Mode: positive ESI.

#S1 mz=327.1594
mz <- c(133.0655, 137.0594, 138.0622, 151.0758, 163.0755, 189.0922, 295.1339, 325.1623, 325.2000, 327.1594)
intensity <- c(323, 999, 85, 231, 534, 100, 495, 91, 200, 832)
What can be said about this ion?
Ion formula C20H23O4+; adduct and structure open. This scan alone may not settle the call. Confidence 0.98. It comes off at 2.8 min.
Chance of each structure for C20H26O6 [M+H-2H2O]+: Secoisolariciresinol, COc1cc(CC(CO)C(CO)Cc2ccc(O)c(OC)c2)ccc1O, p=0.24; something else, p=0.76
Peaks: 133.0655 C9H9O+; 137.0594 C8H9O2+; 151.0758 C9H11O2+; 163.0755 C10H11O2+; 327.1594 C20H23O4+ (precursor)

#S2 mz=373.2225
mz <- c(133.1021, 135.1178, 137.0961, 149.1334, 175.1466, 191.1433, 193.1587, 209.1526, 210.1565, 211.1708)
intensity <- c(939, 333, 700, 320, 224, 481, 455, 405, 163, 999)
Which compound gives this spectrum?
Ion formula C19H33O7+; adduct and structure open. This scan alone may not settle the call. It comes off at 2.8 min.

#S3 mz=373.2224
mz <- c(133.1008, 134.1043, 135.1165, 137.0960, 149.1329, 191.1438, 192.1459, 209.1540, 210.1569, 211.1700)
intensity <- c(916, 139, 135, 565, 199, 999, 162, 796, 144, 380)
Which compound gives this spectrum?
Ion C19H33O7+, likely [M+H]+ of C19H32O7; structure open. Confidence 0.99. It comes off at 2.8 min.
Peaks: 133.1008 C10H13+; 135.1165 C10H15+; 137.0960 C9H13O+; 149.1329 C11H17+; 209.1540 C13H21O2+

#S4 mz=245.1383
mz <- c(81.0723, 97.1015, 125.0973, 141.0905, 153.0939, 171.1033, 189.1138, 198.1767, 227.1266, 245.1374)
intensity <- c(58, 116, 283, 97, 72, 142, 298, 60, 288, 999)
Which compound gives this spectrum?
Ion formula C12H21O5+; adduct and structure open. It comes off at 2.8 min.

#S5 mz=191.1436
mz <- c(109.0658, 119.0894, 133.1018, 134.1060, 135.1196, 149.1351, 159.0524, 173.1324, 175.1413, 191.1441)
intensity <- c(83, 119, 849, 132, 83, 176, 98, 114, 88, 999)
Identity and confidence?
Tentative composition C13H19O+. Confidence 0.67. It comes off at 2.9 min.
Chance of each structure for C13H18O [M+H]+: 6-cyclohex-3-en-1-yl-5-methylhexa-3,5-dien-2-one, CC(=O)C=CC(C)=CC1CC=CCC1, p=0.11; 4-[(4R)-4-prop-1-en-2-ylcyclohexen-1-yl]but-3-en-2-one, C=C(C)C1CC=C(C=CC(C)=O)CC1, p=0.05; 4-(2,3,4-trimethylcyclohexa-1,3-dien-1-yl)but-3-en-2-one, CC(=O)C=CC1=C(C)C(C)=C(C)CC1, p=0.03; 4-(2,6,6-Trimethylcyclohexa-1,3-dienyl)but-3-en-2-one, CC(=O)C=CC1=C(C)C=CCC1(C)C, p=0.03; something else, p=0.78
Peaks: 133.1018 C10H13+; 173.1324 C13H17+; 191.1441 C13H19O+ (precursor)

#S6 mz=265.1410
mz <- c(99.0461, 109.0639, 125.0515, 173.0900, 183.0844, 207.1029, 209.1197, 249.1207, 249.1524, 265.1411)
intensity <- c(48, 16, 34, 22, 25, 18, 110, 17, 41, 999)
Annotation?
Tentative composition C13H22NaO4+. This scan alone may not settle the call. It comes off at 2.9 min.

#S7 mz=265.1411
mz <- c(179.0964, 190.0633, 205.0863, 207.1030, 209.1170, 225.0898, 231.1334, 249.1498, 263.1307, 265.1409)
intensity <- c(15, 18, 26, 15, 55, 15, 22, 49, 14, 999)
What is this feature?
Tentative composition C13H22NaO4+. This scan alone may not settle the call. It comes off at 2.9 min.

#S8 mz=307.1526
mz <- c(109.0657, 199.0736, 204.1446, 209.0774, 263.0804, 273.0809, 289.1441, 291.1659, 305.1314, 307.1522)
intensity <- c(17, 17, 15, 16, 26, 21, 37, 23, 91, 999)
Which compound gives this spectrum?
Tentative composition C15H24NaO5+. This scan alone may not settle the call. It comes off at 2.9 min.

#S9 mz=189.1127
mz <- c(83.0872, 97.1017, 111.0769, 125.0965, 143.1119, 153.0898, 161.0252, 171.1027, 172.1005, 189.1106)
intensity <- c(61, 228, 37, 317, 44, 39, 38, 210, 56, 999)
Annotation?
Tentatively Azelaic acid, O=C(O)CCCCCCCC(=O)O (C9H16O4, [M+H]+). Class: Fatty Acyls. This scan alone may not settle the call. Confidence 0.64. It comes off at 2.9 min.
Chance of each structure for C9H16O4 [M+H]+: Azelaic acid, O=C(O)CCCCCCCC(=O)O, p=0.64; something else, p=0.36
Peaks: 97.1017 C7H13+; 125.0965 C8H13O+; 153.0898 C9H13O2+; 189.1106 C9H17O4+ (precursor)

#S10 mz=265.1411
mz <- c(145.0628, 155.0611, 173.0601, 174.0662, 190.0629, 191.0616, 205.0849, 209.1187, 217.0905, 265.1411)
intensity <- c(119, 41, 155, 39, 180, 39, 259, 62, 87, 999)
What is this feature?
Tentative composition C13H22NaO4+. This scan alone may not settle the call. It comes off at 2.9 min.

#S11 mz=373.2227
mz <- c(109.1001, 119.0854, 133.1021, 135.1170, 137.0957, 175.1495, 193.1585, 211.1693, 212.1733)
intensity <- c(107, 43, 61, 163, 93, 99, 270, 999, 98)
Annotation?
[M+H]+ of C19H32O7; a weak lead is CC1=C(CCC(C)OC2OC(CO)C(O)C(O)C2O)C(C)(C)CC(=O)C1 or something close to it. Class: Fatty Acyls. Confidence 0.56. It comes off at 3.0 min.
Chance of each structure for C19H32O7 [M+H]+: CC1=C(CCC(C)OC2OC(CO)C(O)C(O)C2O)C(C)(C)CC(=O)C1, p=0.56; something else, p=0.44
Peaks: 109.1001 C8H13+; 119.0854 C9H11+; 135.1170 C10H15+; 137.0957 C9H13O+; 193.1585 C13H21O+; 211.1693 C13H23O2+

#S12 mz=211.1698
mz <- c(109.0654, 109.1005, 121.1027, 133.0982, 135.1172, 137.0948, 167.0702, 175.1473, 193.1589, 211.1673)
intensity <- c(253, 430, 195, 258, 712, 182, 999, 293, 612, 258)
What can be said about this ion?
Ion formula C13H23O2+; adduct and structure open. Possibly formed in the source. It comes off at 3.0 min.

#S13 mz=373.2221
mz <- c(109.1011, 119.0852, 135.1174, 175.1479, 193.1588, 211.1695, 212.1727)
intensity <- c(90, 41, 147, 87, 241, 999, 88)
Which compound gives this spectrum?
[M+H]+ of C19H32O7; a weak lead is CC1=C(CCC(C)OC2OC(CO)C(O)C(O)C2O)C(C)(C)CC(=O)C1 or something close to it. Class: Fatty Acyls. Confidence 0.56. It comes off at 3.0 min.
Chance of each structure for C19H32O7 [M+H]+: CC1=C(CCC(C)OC2OC(CO)C(O)C(O)C2O)C(C)(C)CC(=O)C1, p=0.56; something else, p=0.44
Peaks: 109.1011 C8H13+; 119.0852 C9H11+; 135.1174 C10H15+; 175.1479 C13H19+; 193.1588 C13H21O+; 211.1695 C13H23O2+

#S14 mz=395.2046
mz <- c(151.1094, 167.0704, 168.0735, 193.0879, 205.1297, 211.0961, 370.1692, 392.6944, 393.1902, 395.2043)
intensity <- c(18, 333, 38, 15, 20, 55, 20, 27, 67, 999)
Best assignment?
Ion C19H32NaO7+, likely [M+Na]+ of C19H32O7; structure open. This ion alone may not settle the call. Confidence 0.81. It comes off at 3.0 min.
Peaks: 151.1094 C8H16NaO+; 167.0704 C9H11O3+; 211.0961 C11H15O4+; 395.2043 C19H32NaO7+ (precursor)

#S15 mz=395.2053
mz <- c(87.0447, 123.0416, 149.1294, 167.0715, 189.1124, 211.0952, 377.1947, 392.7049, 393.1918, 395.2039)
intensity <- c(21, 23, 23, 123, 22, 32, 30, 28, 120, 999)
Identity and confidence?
Tentative composition C19H32NaO7+. This ion alone may not settle the call. It comes off at 3.0 min.

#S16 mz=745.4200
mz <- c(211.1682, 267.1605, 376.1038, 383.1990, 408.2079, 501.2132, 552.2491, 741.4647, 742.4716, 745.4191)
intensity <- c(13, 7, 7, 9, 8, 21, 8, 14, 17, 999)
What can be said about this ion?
Tentative composition C32H66NaO17+. This scan alone may not settle the call. It comes off at 3.0 min.

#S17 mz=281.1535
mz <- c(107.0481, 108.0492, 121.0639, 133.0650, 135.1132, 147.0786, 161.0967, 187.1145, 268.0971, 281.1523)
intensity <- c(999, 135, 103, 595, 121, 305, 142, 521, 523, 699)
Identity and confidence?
Tentative composition C19H21O2+. This scan alone may not settle the call. Confidence 0.90. It comes off at 3.0 min.
Peaks: 107.0481 C7H7O+; 121.0639 C8H9O+; 133.0650 C9H9O+; 161.0967 C11H13O+; 281.1523 C19H21O2+ (precursor)

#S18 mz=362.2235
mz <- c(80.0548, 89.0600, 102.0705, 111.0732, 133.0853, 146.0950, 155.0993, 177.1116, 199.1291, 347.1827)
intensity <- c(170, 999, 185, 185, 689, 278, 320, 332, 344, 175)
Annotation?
Low-mass fragments fit 89.0600 C4H9O2+. It comes off at 3.0 min.

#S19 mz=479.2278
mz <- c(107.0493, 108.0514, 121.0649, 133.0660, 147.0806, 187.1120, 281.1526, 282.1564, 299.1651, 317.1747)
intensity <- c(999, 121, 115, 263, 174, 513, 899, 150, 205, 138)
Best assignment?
[M+H]+ of C25H34O9; a weak lead is OCC1OC(OC(CCc2ccc(O)cc2)CC(O)CCc2ccc(O)cc2)C(O)C(O)C1O or something close to it. Class: Diarylheptanoids. Confidence 0.51. It comes off at 3.0 min.
Chance of each structure for C25H34O9 [M+H]+: OCC1OC(OC(CCc2ccc(O)cc2)CC(O)CCc2ccc(O)cc2)C(O)C(O)C1O, p=0.32; OCC1OC(OC(CCc2ccc(O)cc2)C(O)CCCc2ccc(O)cc2)C(O)C(O)C1O, p=0.04; something else, p=0.64
Peaks: 107.0493 C7H7O+; 121.0649 C8H9O+; 147.0806 C10H11O+; 187.1120 C13H15O+; 281.1526 C19H21O2+; 317.1747 C19H25O4+

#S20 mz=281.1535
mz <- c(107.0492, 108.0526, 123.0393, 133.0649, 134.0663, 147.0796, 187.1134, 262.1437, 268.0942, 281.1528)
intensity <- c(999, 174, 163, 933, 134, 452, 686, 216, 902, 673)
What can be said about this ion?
Tentative composition C19H21O2+. It comes off at 3.0 min.

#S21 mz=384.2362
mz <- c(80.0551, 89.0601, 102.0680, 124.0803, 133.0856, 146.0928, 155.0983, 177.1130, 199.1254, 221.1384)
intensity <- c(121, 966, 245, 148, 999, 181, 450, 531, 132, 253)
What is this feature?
Tentative composition C20H34NO6+. This scan alone may not settle the call. Confidence 0.86. It comes off at 3.1 min.
Peaks: 89.0601 C4H9O2+; 133.0856 C6H13O3+; 221.1384 C10H21O5+

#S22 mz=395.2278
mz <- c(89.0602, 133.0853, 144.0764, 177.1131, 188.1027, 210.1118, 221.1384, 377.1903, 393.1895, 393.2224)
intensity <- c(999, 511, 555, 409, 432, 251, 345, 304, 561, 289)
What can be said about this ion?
Low-mass fragments fit 144.0764 C5H10N3O2+, 89.0602 C4H9O2+. It comes off at 3.1 min.

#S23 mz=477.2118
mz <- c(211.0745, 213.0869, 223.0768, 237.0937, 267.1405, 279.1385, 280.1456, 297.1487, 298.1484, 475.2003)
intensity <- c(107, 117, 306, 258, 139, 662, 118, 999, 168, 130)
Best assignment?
Ion C25H33O9+, likely [M+H]+ of C25H32O9; structure open. This scan alone may not settle the call. Confidence 0.77. It comes off at 3.1 min.
Peaks: 211.0745 C14H11O2+; 279.1385 C19H19O2+; 280.1456 C19H20O2+•; 297.1487 C19H21O3+

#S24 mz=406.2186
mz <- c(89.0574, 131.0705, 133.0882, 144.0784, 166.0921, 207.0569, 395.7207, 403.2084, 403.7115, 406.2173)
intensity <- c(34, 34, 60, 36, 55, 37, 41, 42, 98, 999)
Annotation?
Tentative composition C20H33NNaO6+. This ion alone may not settle the call. It comes off at 3.1 min.

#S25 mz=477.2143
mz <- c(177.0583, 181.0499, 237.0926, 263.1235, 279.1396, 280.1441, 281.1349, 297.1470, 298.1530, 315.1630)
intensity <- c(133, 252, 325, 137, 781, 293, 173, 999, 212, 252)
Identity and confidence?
Ion formula C25H33O9+; adduct and structure open. This scan alone may not settle the call. It comes off at 3.1 min.

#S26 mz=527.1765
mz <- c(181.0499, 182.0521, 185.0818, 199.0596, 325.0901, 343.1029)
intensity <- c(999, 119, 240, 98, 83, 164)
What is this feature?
[M+H]+ of C24H30O13; a weak lead is COc1cc(C(=O)OCC2OC(Oc3cc(OC)c(OC)c(OC)c3)C(O)C(O)C2O)cc(OC)c1O or something close to it. Class: Tannins. Confidence 0.53. It comes off at 3.1 min.
Chance of each structure for C24H30O13 [M+H]+: COc1cc(C(=O)OCC2OC(Oc3cc(OC)c(OC)c(OC)c3)C(O)C(O)C2O)cc(OC)c1O, p=0.12; COc1cc(OC)c(OC2OC(COC(=O)c3cc(OC)c(O)c(OC)c3)C(O)C(O)C2O)c(OC)c1 (in silico), p=0.04; something else, p=0.84
Peaks: 181.0499 C9H9O4+; 199.0596 C9H11O5+; 325.0901 C15H17O8+; 343.1029 C15H19O9+

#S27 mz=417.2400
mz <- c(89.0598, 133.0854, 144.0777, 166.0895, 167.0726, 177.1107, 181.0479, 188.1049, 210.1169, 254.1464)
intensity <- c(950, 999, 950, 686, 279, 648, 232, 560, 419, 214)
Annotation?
Low-mass fragments fit 89.0598 C4H9O2+. It comes off at 3.1 min.

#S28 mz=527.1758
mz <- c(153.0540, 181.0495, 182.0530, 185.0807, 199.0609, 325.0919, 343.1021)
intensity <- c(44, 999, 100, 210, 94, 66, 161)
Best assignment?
[M+H]+ of C24H30O13; a weak lead is COc1cc(C(=O)OCC2OC(Oc3cc(OC)c(OC)c(OC)c3)C(O)C(O)C2O)cc(OC)c1O or something close to it. Class: Tannins. Confidence 0.53. It comes off at 3.1 min.
Chance of each structure for C24H30O13 [M+H]+: COc1cc(C(=O)OCC2OC(Oc3cc(OC)c(OC)c(OC)c3)C(O)C(O)C2O)cc(OC)c1O, p=0.12; COc1cc(OC)c(OC2OC(COC(=O)c3cc(OC)c(O)c(OC)c3)C(O)C(O)C2O)c(OC)c1 (in silico), p=0.04; something else, p=0.84
Peaks: 153.0540 C8H9O3+; 181.0495 C9H9O4+; 185.0807 C9H13O4+; 325.0919 C15H17O8+; 343.1021 C15H19O9+

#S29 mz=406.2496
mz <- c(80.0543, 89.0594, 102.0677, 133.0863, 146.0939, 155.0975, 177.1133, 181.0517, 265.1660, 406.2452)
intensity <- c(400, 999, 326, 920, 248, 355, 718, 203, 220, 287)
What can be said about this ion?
Low-mass fragments fit 133.0863 C6H13O3+, 89.0594 C4H9O2+. It comes off at 3.1 min.

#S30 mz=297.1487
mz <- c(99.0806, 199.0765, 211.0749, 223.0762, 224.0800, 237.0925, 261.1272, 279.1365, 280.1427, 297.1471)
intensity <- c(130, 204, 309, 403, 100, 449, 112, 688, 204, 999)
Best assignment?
Ion formula C19H21O3+; adduct and structure open. This scan alone may not settle the call. It comes off at 3.1 min.
